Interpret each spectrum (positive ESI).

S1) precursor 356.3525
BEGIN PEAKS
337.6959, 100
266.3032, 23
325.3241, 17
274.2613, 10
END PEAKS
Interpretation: Ion formula C22H46NO2+; adduct and structure open. Retention 25.9 min.

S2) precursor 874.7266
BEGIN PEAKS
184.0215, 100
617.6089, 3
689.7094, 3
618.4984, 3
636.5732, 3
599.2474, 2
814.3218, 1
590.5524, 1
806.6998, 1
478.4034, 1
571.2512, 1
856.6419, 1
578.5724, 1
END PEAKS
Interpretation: Ion formula C50H101NO8P+; adduct and structure open. A better scan would help confirm this. Retention 25.9 min.

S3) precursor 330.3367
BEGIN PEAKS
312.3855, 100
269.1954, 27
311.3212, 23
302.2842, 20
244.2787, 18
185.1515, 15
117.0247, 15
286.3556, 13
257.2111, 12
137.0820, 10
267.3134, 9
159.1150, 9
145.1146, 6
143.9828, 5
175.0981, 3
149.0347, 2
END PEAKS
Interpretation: Best ion formula, uncertain: C20H44NO2+. Some main peaks are unassigned, so the spectrum may be mixed. Retention 26.0 min.

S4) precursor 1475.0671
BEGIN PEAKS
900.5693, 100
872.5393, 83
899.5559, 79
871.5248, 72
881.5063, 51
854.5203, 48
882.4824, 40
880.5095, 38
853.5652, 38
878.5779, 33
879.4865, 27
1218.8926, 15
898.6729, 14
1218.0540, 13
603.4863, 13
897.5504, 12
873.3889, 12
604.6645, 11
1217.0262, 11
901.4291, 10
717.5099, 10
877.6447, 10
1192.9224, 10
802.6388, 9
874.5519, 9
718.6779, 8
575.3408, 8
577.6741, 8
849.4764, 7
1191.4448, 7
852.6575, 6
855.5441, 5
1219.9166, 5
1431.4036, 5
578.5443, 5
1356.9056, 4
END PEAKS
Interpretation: Best ion formula, uncertain: C81H154NO17P2+. A better scan would help confirm this. Some main peaks are unassigned, so the spectrum may be mixed. Retention 26.0 min.

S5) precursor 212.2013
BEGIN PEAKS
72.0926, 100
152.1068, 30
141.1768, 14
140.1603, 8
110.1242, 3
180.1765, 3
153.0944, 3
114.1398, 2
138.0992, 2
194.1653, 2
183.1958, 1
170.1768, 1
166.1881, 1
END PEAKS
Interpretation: Ion formula C13H26NO+; adduct and structure open. A better scan would help confirm this. Confidence 0.91. Retention 26.1 min.

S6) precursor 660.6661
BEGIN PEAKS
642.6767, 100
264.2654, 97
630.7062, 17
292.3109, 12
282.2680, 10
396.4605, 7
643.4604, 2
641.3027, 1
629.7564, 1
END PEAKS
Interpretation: Best ion formula, uncertain: C44H86NO2+. A better scan would help confirm this. Some main peaks are unassigned, so the spectrum may be mixed. Retention 26.2 min.

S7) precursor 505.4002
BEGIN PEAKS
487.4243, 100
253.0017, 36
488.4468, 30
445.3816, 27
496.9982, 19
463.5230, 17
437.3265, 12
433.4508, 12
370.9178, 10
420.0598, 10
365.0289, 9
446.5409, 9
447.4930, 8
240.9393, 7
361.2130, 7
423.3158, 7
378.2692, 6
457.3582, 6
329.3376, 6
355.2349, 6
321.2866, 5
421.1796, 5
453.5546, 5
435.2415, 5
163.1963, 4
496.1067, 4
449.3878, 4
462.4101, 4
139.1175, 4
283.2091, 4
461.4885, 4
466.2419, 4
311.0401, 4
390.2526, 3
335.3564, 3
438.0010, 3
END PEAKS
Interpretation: Best ion formula, uncertain: C30H53N2O4+. A better scan would help confirm this. Some main peaks are unassigned, so the spectrum may be mixed. Retention 26.2 min.

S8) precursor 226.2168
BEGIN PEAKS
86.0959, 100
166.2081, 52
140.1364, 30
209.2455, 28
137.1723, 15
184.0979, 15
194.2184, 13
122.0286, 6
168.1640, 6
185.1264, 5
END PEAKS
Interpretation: Best ion formula, uncertain: C14H28NO+. Some main peaks are unassigned, so the spectrum may be mixed. Retention 26.3 min.

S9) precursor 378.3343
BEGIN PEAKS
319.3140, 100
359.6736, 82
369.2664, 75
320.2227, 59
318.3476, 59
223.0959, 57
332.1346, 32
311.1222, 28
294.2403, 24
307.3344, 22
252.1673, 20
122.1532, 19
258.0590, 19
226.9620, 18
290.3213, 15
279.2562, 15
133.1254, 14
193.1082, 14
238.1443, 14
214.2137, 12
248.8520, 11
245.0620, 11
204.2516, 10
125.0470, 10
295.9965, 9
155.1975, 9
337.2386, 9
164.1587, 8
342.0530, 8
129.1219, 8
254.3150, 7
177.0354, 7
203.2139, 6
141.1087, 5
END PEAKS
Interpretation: Ion formula C22H45NNaO2+; adduct and structure open. Another ion of the same compound would help confirm this. Some main peaks are unassigned, so the spectrum may be mixed. Retention 26.4 min.

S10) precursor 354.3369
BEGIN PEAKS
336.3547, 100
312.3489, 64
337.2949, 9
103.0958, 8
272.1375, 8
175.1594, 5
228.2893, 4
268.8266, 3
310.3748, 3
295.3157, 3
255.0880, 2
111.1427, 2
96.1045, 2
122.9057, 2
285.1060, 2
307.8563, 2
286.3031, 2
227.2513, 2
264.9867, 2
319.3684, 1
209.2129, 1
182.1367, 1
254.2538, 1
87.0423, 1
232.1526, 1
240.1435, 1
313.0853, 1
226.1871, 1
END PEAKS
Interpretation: Best ion formula, uncertain: C22H44NO2+. A better scan would help confirm this. Some main peaks are unassigned, so the spectrum may be mixed. Retention 26.5 min.

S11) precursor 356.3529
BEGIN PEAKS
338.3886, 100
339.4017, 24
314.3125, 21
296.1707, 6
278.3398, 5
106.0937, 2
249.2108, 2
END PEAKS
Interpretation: Best ion formula, uncertain: C22H46NO2+. Some main peaks are unassigned, so the spectrum may be mixed. Retention 26.5 min.

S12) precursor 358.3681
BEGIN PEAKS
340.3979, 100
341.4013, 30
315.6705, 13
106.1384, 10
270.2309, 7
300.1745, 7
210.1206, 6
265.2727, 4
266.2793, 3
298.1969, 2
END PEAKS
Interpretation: Best ion formula, uncertain: C22H48NO2+. Retention 26.6 min.

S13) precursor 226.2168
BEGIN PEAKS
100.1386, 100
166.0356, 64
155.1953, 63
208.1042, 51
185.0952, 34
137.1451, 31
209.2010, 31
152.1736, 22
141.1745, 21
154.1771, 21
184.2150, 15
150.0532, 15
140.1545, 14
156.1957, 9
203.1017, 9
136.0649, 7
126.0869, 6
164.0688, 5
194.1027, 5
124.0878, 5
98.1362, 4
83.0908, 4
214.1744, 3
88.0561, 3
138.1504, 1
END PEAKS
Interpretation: Ion formula C14H28NO+; adduct and structure open. A better scan would help confirm this. Some main peaks are unassigned, so the spectrum may be mixed. Retention 26.6 min.

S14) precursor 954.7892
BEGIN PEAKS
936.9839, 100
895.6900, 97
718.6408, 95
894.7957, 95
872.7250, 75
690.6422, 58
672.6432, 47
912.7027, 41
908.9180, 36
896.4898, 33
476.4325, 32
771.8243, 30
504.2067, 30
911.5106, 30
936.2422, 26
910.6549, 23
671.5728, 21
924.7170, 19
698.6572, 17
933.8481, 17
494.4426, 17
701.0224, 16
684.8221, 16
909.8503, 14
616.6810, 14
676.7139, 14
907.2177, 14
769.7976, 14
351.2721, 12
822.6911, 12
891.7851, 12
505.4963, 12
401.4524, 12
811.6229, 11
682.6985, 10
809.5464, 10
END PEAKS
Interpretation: Best ion formula, uncertain: C56H109NO8P+. Another ion of the same compound would help confirm this. Retention 26.7 min.

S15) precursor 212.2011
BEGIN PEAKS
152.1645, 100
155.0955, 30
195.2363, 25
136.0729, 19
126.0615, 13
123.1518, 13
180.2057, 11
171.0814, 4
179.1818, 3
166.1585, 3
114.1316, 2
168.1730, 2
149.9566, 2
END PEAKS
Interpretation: Best ion formula, uncertain: C13H26NO+. Some main peaks are unassigned, so the spectrum may be mixed. Retention 26.7 min.

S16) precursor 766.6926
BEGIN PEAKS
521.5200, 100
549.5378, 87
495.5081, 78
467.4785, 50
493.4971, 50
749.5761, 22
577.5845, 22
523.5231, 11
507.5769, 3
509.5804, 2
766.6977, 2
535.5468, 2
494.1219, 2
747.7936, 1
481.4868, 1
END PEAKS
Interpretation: Ion formula C47H92NO6+; adduct and structure open. A better scan would help confirm this. Retention 26.7 min.

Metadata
Source: Homo sapiens
Acquired on: LTQ Orbitrap Velos
Strain: HEK293T
Treatment: viral protein E plasmid
Time: 48 h
Material: cells
Dataset: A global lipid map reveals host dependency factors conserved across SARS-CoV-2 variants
